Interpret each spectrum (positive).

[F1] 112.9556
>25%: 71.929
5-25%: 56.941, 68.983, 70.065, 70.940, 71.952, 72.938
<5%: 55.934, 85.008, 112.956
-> Likely inorganic or metal-containing ion.

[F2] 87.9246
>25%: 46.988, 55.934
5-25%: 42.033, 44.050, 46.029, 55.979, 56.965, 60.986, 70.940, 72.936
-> Likely inorganic or metal-containing ion.

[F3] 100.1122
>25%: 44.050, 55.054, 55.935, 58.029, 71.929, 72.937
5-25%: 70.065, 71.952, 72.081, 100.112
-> Ion C6H14N+, likely [M+H]+ of C6H13N; structure open. Much of the strong signal is not assigned to this ion.

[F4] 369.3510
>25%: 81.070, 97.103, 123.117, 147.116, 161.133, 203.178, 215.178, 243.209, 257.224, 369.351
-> Ion formula C27H45+; adduct and structure open.

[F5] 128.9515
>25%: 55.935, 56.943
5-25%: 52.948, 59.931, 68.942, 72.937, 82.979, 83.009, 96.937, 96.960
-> Likely inorganic or metal-containing ion.

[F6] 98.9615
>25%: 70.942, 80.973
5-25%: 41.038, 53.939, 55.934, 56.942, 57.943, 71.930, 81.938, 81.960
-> Likely inorganic or metal-containing ion.

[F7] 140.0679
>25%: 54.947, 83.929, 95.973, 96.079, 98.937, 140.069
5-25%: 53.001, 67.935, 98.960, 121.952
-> Best ion formula, uncertain: C5H11NNaO2+. The call may need more than this one scan. Much of the strong signal is not assigned to this ion.

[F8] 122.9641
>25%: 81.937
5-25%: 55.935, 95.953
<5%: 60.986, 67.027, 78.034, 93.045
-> Likely inorganic or metal-containing ion.

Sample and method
Organism: Homo sapiens
Acquired on: 6545 Q-TOF LC/MS
Study: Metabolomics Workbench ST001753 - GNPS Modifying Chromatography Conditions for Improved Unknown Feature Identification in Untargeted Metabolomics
Keywords: GNPS
Repository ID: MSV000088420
